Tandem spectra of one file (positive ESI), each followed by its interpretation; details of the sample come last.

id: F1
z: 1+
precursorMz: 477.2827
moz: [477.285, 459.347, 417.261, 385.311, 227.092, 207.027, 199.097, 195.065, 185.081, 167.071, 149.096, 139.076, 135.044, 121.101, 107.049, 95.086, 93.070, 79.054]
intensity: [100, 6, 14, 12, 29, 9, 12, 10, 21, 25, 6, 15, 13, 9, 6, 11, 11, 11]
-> Tentative composition C25H42NaO7+. RT 10.8 min.
Peaks:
79.054 C6H7+
93.070 C7H9+
95.086 C7H11+
107.049 C7H7O+
121.101 C9H13+
135.044 C8H7O2+
139.076 C8H11O2+
149.096 C10H13O+
167.071 C9H11O3+
185.081 C9H13O4+
195.065 C10H11O4+
199.097 C10H15O4+
207.027 C8H8NaO5+
227.092 C11H15O5+
417.261 C23H38NaO5+
477.285 C25H42NaO7+ precursor

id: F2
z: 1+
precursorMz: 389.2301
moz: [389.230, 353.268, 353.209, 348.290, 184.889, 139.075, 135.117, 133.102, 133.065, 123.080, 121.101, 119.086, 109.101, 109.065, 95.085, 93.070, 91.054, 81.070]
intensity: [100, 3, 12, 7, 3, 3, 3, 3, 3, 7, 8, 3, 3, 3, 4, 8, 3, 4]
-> Tentative composition C21H34NaO5+. RT 10.8 min.
Peaks:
81.070 C6H9+
91.054 C7H7+
93.070 C7H9+
95.085 C7H11+
109.065 C7H9O+
109.101 C8H13+
119.086 C9H11+
121.101 C9H13+
123.080 C8H11O+
133.065 C9H9O+
133.102 C10H13+
135.117 C10H15+
139.075 C8H11O2+
389.230 C21H34NaO5+ precursor

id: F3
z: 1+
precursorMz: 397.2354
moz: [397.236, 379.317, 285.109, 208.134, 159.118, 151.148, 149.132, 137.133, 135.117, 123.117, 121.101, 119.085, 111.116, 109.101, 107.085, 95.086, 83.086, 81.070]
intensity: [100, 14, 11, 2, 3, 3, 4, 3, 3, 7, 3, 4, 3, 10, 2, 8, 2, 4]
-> Small ions: 151.148 C11H19+, 149.132 C11H17+, 137.133 C10H17+, 135.117 C10H15+, 123.117 C9H15+, 121.101 C9H13+, 119.085 C9H11+, 111.116 C8H15+, 109.101 C8H13+, 107.085 C8H11+, 95.086 C7H11+, 83.086 C6H11+, 81.070 C6H9+. RT 10.9 min.

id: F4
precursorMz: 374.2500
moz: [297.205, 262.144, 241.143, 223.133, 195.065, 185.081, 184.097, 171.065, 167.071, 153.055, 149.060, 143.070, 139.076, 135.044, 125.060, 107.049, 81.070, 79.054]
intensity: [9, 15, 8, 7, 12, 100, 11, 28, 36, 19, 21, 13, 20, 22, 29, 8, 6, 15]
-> Small ions: 171.065 C8H11O4+, 153.055 C8H9O3+, 143.070 C7H11O3+, 125.060 C7H9O2+, 107.049 C7H7O+, 81.070 C6H9+, 79.054 C6H7+. RT 10.7 min.

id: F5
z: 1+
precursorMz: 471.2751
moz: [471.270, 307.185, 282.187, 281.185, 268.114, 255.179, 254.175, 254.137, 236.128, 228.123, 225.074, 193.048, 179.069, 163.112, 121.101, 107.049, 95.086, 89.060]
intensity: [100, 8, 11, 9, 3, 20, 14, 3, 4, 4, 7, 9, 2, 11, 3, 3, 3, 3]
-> Small ions: 163.112 C11H15O+, 121.101 C9H13+, 107.049 C7H7O+, 95.086 C7H11+, 89.060 C4H9O2+. RT 11.0 min.

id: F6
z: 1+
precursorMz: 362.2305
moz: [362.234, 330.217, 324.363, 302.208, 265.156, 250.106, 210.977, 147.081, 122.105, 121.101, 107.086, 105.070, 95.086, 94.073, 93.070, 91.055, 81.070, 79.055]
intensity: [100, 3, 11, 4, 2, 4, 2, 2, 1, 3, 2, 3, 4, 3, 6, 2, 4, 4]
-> Losses from the precursor: C2H4O2 to 302.208. Small ions: 121.101 C9H13+, 107.086 C8H11+, 105.070 C8H9+, 95.086 C7H11+, 93.070 C7H9+, 91.055 C7H7+, 81.070 C6H9+, 79.055 C6H7+. Often a marker: 91.055 (benzyl or tropylium); isomers are possible. RT 10.7 min.

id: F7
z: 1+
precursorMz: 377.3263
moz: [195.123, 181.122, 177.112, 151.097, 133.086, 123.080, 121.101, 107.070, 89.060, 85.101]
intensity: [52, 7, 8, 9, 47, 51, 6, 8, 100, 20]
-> Tentatively 2-[2-[2-(2-tridecoxyethoxy)ethoxy]ethoxy]ethanol, CCCCCCCCCCCCCOCCOCCOCCOCCO or a related isomer (C21H44O5, [M+H]+). Class: Organooxygen compounds. RT 11.0 min.
Structure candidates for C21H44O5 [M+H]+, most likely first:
51% 2-[2-[2-(2-tridecoxyethoxy)ethoxy]ethoxy]ethanol, CCCCCCCCCCCCCOCCOCCOCCOCCO
49% something else
Peaks:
85.101 C6H13+
107.070 C4H11O3+
121.101 C9H13+
123.080 C8H11O+
151.097 C6H15O4+
181.122 C11H17O2+
195.123 C8H19O5+

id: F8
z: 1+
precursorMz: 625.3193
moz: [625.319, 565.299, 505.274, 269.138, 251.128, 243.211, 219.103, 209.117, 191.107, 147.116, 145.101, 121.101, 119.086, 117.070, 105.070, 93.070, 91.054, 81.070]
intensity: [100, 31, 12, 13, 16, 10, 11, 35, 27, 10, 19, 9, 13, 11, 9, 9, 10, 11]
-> Losses from the precursor: C2H4O2 to 565.299. Small ions: 145.101 C11H13+, 119.086 C9H11+, 117.070 C9H9+, 105.070 C8H9+, 93.070 C7H9+, 91.054 C7H7+, 81.070 C6H9+. Often a marker: 91.054 (benzyl or tropylium); isomers are possible. RT 10.6 min.

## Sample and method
Source: Pseudo-nitzschia multiseries
MS platform: Q-Exactive
Material: culture dissolved organic matter
Extract: unfiltered
Title: Pseudonitzschia Metabolomes
Repository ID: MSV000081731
